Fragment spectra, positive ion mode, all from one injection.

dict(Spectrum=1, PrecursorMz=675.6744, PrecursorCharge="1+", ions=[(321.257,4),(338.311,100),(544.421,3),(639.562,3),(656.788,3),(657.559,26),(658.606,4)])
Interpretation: Best ion formula, uncertain: C44H87N2O2+. This ion alone may not settle the call. Much of the strong signal is not assigned to this ion. Eluted at 14.4 min.

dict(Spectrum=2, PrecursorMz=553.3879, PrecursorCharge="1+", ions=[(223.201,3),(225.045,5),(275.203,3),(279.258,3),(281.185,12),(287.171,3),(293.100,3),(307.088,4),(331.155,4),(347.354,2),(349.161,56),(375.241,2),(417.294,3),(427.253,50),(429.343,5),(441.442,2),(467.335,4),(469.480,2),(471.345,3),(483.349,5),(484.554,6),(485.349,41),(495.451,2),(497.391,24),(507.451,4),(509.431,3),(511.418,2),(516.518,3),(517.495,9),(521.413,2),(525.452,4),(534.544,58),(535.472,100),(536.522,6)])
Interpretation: Best ion formula, uncertain: C35H53O5+. A better scan would help confirm this. Much of the strong signal is not assigned to this ion. Eluted at 14.5 min.

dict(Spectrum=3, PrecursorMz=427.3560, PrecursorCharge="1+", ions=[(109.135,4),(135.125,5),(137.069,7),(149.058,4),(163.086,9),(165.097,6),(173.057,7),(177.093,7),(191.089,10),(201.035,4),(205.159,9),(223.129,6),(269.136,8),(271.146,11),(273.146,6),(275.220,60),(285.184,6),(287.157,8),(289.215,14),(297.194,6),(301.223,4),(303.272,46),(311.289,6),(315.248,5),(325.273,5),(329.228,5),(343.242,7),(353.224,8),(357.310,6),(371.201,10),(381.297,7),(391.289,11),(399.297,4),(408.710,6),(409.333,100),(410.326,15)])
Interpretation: Best ion formula, uncertain: C29H47O2+. A better scan would help confirm this. Much of the strong signal is not assigned to this ion. Eluted at 14.6 min.

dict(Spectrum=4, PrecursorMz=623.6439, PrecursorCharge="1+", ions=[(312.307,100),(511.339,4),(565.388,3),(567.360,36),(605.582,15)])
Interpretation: Best ion formula, uncertain: C40H83N2O2+. A better scan would help confirm this. Much of the strong signal is not assigned to this ion. Eluted at 14.7 min.

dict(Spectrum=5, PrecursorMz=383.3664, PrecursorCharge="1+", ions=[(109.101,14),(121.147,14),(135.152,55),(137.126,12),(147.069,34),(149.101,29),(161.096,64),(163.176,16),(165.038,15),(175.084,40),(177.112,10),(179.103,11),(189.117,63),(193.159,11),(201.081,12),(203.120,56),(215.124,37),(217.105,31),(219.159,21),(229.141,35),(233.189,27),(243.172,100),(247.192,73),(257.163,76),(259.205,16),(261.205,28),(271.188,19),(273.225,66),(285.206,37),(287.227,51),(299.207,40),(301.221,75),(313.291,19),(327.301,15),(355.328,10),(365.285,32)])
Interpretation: Ion formula C28H47+; adduct and structure open. A better scan would help confirm this. Much of the strong signal is not assigned to this ion. Eluted at 14.9 min.

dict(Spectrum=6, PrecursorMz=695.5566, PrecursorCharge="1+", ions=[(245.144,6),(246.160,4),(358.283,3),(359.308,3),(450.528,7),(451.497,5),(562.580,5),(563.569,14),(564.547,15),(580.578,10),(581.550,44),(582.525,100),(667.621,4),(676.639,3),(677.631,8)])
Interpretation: Reads as inorganic or metal-containing ion. A better scan would help confirm this. Confidence 0.78. Eluted at 14.2 min.

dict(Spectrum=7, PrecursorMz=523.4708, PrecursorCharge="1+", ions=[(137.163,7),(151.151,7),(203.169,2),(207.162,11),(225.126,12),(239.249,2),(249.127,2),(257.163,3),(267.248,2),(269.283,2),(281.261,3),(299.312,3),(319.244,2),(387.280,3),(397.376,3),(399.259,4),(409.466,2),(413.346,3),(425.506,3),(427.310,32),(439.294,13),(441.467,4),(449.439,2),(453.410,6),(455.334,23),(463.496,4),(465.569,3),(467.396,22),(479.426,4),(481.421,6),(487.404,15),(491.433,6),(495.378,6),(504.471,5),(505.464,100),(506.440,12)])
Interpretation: Ion formula C33H63O4+; adduct and structure open. A better scan would help confirm this. Eluted at 14.5 min.

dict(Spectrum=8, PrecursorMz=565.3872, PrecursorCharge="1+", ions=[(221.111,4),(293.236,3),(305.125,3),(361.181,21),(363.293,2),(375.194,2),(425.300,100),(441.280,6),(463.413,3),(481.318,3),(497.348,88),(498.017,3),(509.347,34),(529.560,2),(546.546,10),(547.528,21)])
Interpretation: Best ion formula, uncertain: C36H53O5+. A better scan would help confirm this. Much of the strong signal is not assigned to this ion. Eluted at 14.8 min.

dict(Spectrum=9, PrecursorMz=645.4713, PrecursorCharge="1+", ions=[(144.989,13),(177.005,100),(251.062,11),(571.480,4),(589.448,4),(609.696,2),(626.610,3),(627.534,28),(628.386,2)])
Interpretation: Best ion formula, uncertain: C39H65O7+. A better scan would help confirm this. Much of the strong signal is not assigned to this ion. Eluted at 15.0 min.

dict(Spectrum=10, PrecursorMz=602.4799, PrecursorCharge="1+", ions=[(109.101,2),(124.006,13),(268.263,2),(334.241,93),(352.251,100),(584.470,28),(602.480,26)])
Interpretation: Best ion formula, uncertain: C34H68NO5S+. A better scan would help confirm this. Confidence 0.85. Eluted at 14.7 min.
Peaks: 602.480 = C34H68NO5S+ precursor; 584.470 = C34H66NO4S+ (loss of H2O); 352.251 = C17H38NO4S+; 334.241 = C17H36NO3S+; 124.006 = C2H6NO3S+
Possible structures for C34H69NO6S [M+H-H2O]+ (probability): Sulfobacin A, CC(C)CCCCCCCCCCCC(O)CC(=O)NC(CS(=O)(=O)O)C(O)CCCCCCCCCCCC(C)C (14%); not listed (86%)

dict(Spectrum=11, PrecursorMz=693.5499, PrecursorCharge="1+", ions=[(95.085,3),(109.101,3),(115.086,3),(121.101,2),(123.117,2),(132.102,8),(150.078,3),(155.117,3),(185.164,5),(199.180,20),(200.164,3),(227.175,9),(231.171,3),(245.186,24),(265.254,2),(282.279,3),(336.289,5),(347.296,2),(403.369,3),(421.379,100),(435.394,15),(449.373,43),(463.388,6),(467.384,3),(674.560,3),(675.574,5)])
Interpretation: Fragments with one fitting formula: 132.102 C6H14NO2+. Tentative formulas, best first: C39H73N4O6+ 0.16. Eluted at 14.6 min.

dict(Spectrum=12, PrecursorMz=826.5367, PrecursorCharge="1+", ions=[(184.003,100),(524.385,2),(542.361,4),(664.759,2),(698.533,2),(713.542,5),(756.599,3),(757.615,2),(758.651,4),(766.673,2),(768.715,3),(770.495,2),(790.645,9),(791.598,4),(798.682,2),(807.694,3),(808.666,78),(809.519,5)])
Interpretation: A weak lead: PC 40:10, C48H76NO8P, [M+H]+. A better scan would help confirm this. Confidence 0.69. Eluted at 14.4 min.

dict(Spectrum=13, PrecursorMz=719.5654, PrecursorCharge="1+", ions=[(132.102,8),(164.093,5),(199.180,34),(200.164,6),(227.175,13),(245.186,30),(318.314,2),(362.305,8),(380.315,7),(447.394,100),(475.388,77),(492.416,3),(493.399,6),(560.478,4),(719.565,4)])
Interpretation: Fragments with one fitting formula: 132.102 C6H14NO2+. Tentative formulas, best first: C41H75N4O6+ 0.22. Eluted at 14.2 min.

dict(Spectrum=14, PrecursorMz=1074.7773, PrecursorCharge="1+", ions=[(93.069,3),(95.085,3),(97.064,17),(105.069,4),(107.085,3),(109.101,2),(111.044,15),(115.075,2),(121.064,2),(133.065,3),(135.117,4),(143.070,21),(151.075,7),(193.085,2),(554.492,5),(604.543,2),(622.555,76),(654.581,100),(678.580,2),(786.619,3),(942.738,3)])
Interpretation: Fragments with one fitting formula: 151.075 C9H11O2+, 143.070 C7H11O3+, 111.044 C6H7O2+, 97.064 C6H9O+. Eluted at 14.8 min.

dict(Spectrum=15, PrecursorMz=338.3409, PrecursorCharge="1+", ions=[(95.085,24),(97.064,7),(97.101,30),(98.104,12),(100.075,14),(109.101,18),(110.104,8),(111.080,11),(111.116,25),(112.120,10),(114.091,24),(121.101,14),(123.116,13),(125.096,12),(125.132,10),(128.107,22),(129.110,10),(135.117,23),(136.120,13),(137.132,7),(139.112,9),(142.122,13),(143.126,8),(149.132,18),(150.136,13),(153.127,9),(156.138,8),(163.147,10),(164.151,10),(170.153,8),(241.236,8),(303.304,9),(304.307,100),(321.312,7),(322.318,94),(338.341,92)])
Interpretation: Ion formula C22H44NO+; adduct and structure open. Confidence 0.92. Eluted at 14.3 min.
Peaks: 338.341 = C22H44NO+ precursor; 303.304 = C22H39+ (loss of H2O + NH3); 170.153 = C10H20NO+; 163.147 = C12H19+; 156.138 = C9H18NO+; 153.127 = C10H17O+; 149.132 = C11H17+; 142.122 = C8H16NO+; 139.112 = C9H15O+; 137.132 = C10H17+; 135.117 = C10H15+; 128.107 = C7H14NO+; 125.132 = C9H17+; 125.096 = C8H13O+; 123.116 = C9H15+; 121.101 = C9H13+; 114.091 = C6H12NO+; 111.116 = C8H15+; 111.080 = C7H11O+; 109.101 = C8H13+; 100.075 = C5H10NO+; 97.101 = C7H13+; 97.064 = C6H9O+; 95.085 = C7H11+

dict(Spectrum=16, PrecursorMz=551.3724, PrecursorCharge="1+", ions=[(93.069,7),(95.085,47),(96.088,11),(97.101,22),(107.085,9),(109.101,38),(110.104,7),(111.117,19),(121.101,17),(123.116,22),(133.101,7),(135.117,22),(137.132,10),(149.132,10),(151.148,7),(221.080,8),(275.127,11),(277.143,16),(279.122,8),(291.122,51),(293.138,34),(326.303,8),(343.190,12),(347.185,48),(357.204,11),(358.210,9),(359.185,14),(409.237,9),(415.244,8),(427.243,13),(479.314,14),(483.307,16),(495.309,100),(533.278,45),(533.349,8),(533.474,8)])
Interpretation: Mass differences fit C4H8 to 495.309. Fragments with one fitting formula: 149.132 C11H17+, 137.132 C10H17+, 135.117 C10H15+, 133.101 C10H13+, 123.116 C9H15+, 121.101 C9H13+, 111.117 C8H15+, 109.101 C8H13+, 107.085 C8H11+, 97.101 C7H13+, 95.085 C7H11+, 93.069 C7H9+. Tentative formulas, best first: C35H51O5+ 0.29. Eluted at 14.7 min.

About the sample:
Source given for the study: soil microbial community
Mass spectrometer: LTQ Orbitrap Velos Pro
This injection: material: arid grassland soil; method: LC-MS/MS positive mode, reversed-phase lipidomics; treatment: dry soil, no rewetting; time: 0 min after wet-up
Title: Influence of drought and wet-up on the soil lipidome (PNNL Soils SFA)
Keywords: soil lipidomics, drought, wet-up
